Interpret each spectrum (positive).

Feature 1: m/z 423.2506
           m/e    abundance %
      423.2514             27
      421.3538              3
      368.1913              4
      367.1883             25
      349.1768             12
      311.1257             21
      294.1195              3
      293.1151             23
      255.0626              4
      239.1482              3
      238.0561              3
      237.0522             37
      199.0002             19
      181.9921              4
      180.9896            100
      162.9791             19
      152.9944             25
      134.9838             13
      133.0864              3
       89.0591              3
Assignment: Likely dibutyl 2-dibutoxyphosphorylbutanedioate, CCCCOC(=O)CC(C(=O)OCCCC)P(=O)(OCCCC)OCCCC (C20H39O7P, [M+H]+). Retention 400 s.
Ranked candidates for C20H39O7P [M+H]+: 76% dibutyl 2-dibutoxyphosphorylbutanedioate, CCCCOC(=O)CC(C(=O)OCCCC)P(=O)(OCCCC)OCCCC; 24% none of these
Peak formulas, by exact mass: 423.2514: precursor; 349.1768: C16H30O6P+ (loss of C4H10O); 255.0626: C8H16O7P+; 237.0522: C8H14O6P+; 199.0002: C4H8O7P+; 180.9896: C4H6O6P+; 162.9791: C4H4O5P+; 152.9944: C3H6O5P+; 134.9838: C3H4O4P+

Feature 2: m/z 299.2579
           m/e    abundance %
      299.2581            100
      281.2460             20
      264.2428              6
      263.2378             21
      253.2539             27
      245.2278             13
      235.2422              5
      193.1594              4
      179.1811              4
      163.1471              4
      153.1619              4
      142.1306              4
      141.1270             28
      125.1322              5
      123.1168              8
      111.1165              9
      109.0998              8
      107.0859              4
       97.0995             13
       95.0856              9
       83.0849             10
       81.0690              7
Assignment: C18H35O3+; most likely C18H34O3 as [M+H]+. No structure assigned. Retention 393 s.
Ranked candidates for C18H34O3 [M+H]+: 26% 10-Oxooctadecanoic acid, CCCCCCCCC(=O)CCCCCCCCC(=O)O; 5% FA 18:1+1O, CCCCCCCCC1OC1CCCCCCCC(=O)O; 69% none of these
Peak formulas, by exact mass: 299.2581: precursor; 281.2460: C18H33O2+ (loss of H2O); 235.2422: C17H31+ (loss of CH2O2 + H2O); 163.1471: C12H19+; 141.1270: C9H17O+; 125.1322: C9H17+; 123.1168: C9H15+; 111.1165: C8H15+; 109.0998: C8H13+; 107.0859: C8H11+; 95.0856: C7H11+; 83.0849: C6H11+; 81.0690: C6H9+

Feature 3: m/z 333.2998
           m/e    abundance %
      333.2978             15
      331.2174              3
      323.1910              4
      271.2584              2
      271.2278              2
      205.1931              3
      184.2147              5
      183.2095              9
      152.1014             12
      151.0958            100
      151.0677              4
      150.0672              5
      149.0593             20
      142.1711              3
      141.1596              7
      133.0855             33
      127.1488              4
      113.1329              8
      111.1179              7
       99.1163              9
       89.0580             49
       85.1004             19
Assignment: [M+H]+ of C19H40O4; a weak lead is 2-[2-(2-tridecoxyethoxy)ethoxy]ethanol, CCCCCCCCCCCCCOCCOCCOCCO or something close to it. Class: Organooxygen compounds. Retention 405 s.
Ranked candidates for C19H40O4 [M+H]+: 41% 2-[2-(2-tridecoxyethoxy)ethoxy]ethanol, CCCCCCCCCCCCCOCCOCCOCCO; 59% none of these
Peak formulas, by exact mass: 333.2978: precursor; 183.2095: C13H27+; 151.0958: C6H15O4+; 113.1329: C8H17+; 99.1163: C7H15+; 85.1004: C6H13+

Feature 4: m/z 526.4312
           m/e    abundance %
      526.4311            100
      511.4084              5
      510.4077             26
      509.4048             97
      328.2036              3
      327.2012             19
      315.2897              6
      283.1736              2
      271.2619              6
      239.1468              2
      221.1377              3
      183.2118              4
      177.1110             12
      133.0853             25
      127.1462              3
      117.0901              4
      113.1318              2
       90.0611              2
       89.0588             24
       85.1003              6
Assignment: C27H60NO8+; most likely C27H56O8 as [M+NH4]+. No structure assigned. Retention 407 s.

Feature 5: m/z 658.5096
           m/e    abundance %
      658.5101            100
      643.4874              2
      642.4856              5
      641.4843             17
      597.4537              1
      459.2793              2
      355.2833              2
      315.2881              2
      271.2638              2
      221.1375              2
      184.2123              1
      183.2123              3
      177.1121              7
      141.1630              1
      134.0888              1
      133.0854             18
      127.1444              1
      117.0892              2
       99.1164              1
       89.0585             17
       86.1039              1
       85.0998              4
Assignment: [M+NH4]+ of C33H68O11; a weak lead is C13-Alcohol-10-ethoxylate, CCCCCCCCCCCCCOCCOCCOCCOCCOCCOCCOCCOCCOCCOCCO or something close to it. Class: Organooxygen compounds. Retention 404 s.
Ranked candidates for C33H68O11 [M+NH4]+: 40% C13-Alcohol-10-ethoxylate, CCCCCCCCCCCCCOCCOCCOCCOCCOCCOCCOCCOCCOCCOCCO; 7% CC(C)CCCCCCCCCCOCCOCCOCCOCCOCCOCCOCCOCCOCCOCCO; 53% none of these
Peak formulas, by exact mass: 658.5101: precursor; 597.4537: C31H65O10+ (loss of C2H7NO); 459.2793: C20H43O11+; 355.2833: C21H39O4+; 315.2881: C19H39O3+; 221.1375: C10H21O5+; 177.1121: C8H17O4+; 141.1630: C10H21+; 133.0854: C6H13O3+; 99.1164: C7H15+; 89.0585: C4H9O2+

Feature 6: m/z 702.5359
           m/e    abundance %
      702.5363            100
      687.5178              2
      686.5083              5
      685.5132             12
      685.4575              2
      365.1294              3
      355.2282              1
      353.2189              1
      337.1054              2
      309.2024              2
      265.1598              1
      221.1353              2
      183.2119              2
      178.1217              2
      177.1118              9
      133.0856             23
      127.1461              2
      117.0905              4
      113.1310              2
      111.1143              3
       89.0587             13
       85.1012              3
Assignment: [M+NH4]+ of C35H72O12; a weak lead is CCCCCCCCCCCCCOCCOCCOCCOCCOCCOCCOCCOCCOCCOCCOCCO or something close to it. Class: Organooxygen compounds. Retention 389 s.
Ranked candidates for C35H72O12 [M+NH4]+: 41% CCCCCCCCCCCCCOCCOCCOCCOCCOCCOCCOCCOCCOCCOCCOCCO; 7% CC(C)CCCCCCCCCCOCCOCCOCCOCCOCCOCCOCCOCCOCCOCCOCCO; 52% none of these
Peak formulas, by exact mass: 702.5363: precursor; 178.1217: C11H16NO+; 177.1118: C8H17O4+; 133.0856: C6H13O3+; 117.0905: C6H13O2+; 89.0587: C4H9O2+; 85.1012: C6H13+

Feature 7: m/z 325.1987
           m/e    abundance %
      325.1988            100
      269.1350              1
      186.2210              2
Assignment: The ion is C16H30NaO5+. This ion alone may not settle the call. Retention 395 s.

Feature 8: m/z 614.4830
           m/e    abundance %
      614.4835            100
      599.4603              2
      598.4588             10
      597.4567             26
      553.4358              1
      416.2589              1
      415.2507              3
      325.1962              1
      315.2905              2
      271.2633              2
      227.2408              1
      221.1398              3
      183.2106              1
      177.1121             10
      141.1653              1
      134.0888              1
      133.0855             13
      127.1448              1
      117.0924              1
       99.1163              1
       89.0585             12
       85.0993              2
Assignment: [M+NH4]+ of C31H64O10; a weak lead is CCCCCCCCCCCCCOCCOCCOCCOCCOCCOCCOCCOCCOCCO or something close to it. Class: Organooxygen compounds. Retention 405 s.
Ranked candidates for C31H64O10 [M+NH4]+: 37% CCCCCCCCCCCCCOCCOCCOCCOCCOCCOCCOCCOCCOCCO; 6% CC(C)CCCCCCCCCCOCCOCCOCCOCCOCCOCCOCCOCCOCCO; 4% CCCCCCCCCCC(C)COCCOCCOCCOCCOCCOCCOCCOCCOCCO; 53% none of these
Peak formulas, by exact mass: 614.4835: precursor; 597.4567: C31H65O10+ (loss of NH3); 271.2633: C17H35O2+; 183.2106: C13H27+; 177.1121: C8H17O4+; 133.0855: C6H13O3+; 99.1163: C7H15+; 89.0585: C4H9O2+

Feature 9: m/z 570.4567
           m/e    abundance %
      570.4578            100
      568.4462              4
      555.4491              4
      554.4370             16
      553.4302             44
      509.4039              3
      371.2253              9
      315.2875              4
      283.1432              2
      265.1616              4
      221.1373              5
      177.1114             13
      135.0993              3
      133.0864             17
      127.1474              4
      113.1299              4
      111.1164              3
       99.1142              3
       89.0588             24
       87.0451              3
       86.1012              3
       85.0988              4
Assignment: Best ion formula, uncertain: C29H64NO9+. This spectrum alone may not be enough to confirm it. Retention 389 s.
Ranked candidates for C29H60O9 [M+NH4]+: 22% CCCCCCCCCCCCCOCCOCCOCCOCCOCCOCCOCCOCCO; 6% CC(C)CCCCCCCCCCOCCOCCOCCOCCOCCOCCOCCOCCO; 72% none of these
Peak formulas, by exact mass: 570.4578: precursor; 553.4302: C29H61O9+ (loss of NH3); 509.4039: C27H57O8+ (loss of C2H7NO); 371.2253: C16H35O9+; 221.1373: C10H21O5+; 177.1114: C8H17O4+; 133.0864: C6H13O3+; 127.1474: C9H19+; 111.1164: C8H15+; 89.0588: C4H9O2+

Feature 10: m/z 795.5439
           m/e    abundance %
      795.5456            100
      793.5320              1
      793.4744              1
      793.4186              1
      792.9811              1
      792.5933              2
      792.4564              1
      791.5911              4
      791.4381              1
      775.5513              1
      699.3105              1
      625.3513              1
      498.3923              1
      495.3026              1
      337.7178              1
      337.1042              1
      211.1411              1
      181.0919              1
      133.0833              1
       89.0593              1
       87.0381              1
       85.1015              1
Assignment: Best ion formula, uncertain: C39H80NaO14+. This ion alone may not settle the call. Retention 385 s.

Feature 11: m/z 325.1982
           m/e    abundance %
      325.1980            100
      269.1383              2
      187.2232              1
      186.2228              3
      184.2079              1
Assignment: The ion is C16H30NaO5+. This ion alone may not settle the call. Retention 398 s.

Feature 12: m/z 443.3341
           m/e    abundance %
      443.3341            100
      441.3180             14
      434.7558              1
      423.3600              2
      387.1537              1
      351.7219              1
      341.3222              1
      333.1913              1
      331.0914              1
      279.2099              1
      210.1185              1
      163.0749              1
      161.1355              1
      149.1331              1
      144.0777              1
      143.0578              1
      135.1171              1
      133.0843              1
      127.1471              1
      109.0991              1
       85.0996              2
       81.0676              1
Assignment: The ion is C23H48NaO6+. This ion alone may not settle the call. Retention 387 s.

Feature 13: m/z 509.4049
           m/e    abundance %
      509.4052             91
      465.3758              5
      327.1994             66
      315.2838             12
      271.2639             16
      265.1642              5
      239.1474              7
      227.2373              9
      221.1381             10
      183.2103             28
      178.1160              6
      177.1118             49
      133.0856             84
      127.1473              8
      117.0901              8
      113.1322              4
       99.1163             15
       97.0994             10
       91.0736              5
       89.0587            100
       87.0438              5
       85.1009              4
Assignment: C27H57O8+; most likely C27H56O8 as [M+H]+. No structure assigned. Retention 407 s.
Ranked candidates for C27H56O8 [M+H]+: 27% CCCCCCCCCCCCCOCCOCCOCCOCCOCCOCCOCCO; 11% CC(C)CCCCCCCCCCOCCOCCOCCOCCOCCOCCOCCO; 62% none of these
Peak formulas, by exact mass: 509.4052: precursor; 465.3758: C25H53O7+ (loss of C2H4O); 327.1994: C14H31O8+; 265.1642: C12H25O6+; 239.1474: C10H23O6+; 183.2103: C13H27+; 127.1473: C9H19+; 117.0901: C6H13O2+; 113.1322: C8H17+; 99.1163: C7H15+; 87.0438: C4H7O2+; 85.1009: C6H13+

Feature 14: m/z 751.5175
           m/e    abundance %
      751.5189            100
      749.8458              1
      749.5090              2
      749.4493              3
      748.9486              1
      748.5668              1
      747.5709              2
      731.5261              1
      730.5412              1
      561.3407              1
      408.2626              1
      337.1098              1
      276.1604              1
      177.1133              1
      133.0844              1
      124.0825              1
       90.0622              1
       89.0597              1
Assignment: Best ion formula, uncertain: C37H76NaO13+. This ion alone may not settle the call. Retention 386 s.

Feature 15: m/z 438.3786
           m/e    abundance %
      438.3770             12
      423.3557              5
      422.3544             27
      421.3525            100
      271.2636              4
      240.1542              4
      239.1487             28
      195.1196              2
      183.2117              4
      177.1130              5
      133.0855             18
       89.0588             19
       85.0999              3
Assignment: The ion is C23H52NO6+. A better scan would help confirm this. Retention 409 s.

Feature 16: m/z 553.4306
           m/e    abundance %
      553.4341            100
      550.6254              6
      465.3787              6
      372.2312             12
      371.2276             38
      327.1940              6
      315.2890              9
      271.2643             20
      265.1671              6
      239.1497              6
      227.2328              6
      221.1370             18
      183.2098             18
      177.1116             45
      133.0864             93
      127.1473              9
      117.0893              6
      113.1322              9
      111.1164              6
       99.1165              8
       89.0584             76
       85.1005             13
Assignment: Small ions: 127.1473 C9H19+, 113.1322 C8H17+, 111.1164 C8H15+, 99.1165 C7H15+, 85.1005 C6H13+. No formula scored well. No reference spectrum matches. Retention 406 s.

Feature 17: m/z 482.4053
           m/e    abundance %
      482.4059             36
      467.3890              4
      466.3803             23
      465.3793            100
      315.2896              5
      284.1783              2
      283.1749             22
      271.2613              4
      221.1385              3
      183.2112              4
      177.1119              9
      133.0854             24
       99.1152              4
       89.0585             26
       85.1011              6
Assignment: C25H56NO7+; most likely C25H52O7 as [M+NH4]+. No structure assigned. Retention 401 s.

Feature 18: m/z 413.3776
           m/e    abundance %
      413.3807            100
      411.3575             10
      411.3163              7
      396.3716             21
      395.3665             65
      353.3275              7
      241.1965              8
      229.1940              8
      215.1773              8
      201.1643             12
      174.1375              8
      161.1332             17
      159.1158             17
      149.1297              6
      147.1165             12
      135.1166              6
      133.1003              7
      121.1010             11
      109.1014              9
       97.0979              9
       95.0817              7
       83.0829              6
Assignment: Neutral losses: H2O to 395.3665. Small ions: 147.1165 C11H15+, 135.1166 C10H15+, 133.1003 C10H13+, 121.1010 C9H13+. No formula scored well. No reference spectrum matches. Retention 406 s.

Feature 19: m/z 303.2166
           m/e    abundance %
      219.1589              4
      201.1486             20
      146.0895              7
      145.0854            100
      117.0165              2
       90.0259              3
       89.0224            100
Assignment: Likely dibutyl 2-butoxybutanedioate, CCCCOC(=O)CC(OCCCC)C(=O)OCCCC (C16H30O5, [M+H]+). Retention 397 s.
Ranked candidates for C16H30O5 [M+H]+: 72% dibutyl 2-butoxybutanedioate, CCCCOC(=O)CC(OCCCC)C(=O)OCCCC; 3% bis(2-methylpropyl) 2-(2-methylpropoxy)butanedioate, CC(C)COC(=O)CC(OCC(C)C)C(=O)OCC(C)C; 25% none of these
Peak formulas, by exact mass: 201.1486: C11H21O3+; 145.0854: C7H13O3+; 89.0224: C3H5O3+

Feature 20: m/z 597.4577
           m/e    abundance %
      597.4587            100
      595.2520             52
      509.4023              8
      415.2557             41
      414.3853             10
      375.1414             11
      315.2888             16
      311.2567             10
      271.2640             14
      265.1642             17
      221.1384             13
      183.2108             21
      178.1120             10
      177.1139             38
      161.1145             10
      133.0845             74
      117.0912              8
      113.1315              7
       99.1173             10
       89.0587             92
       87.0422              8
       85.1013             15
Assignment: C31H65O10+; most likely C31H64O10 as [M+H]+. No structure assigned. Retention 405 s.

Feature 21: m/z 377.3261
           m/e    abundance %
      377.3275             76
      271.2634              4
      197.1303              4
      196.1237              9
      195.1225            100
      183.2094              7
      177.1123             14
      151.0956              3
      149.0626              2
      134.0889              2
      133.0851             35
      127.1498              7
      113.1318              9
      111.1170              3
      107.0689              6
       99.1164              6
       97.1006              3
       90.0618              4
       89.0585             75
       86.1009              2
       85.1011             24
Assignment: Small ions: 133.0851 C6H13O3+, 113.1318 C8H17+, 99.1164 C7H15+, 85.1011 C6H13+. Often a marker: 133.0851 (polyethylene glycol unit); isomers are possible. No formula scored well. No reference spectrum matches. Retention 403 s.

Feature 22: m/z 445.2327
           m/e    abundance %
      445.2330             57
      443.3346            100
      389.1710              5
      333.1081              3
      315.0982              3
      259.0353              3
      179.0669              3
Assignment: The ion is C20H39NaO7P+. This ion alone may not settle the call. Much of the strong signal is not assigned to this ion. Retention 400 s.

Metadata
Organism: Homo sapiens
Mass spectrometer: maXis
Study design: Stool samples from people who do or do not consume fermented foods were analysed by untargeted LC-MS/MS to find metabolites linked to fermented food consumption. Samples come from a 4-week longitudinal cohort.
Material: feces
Data set: Danone fermentation study
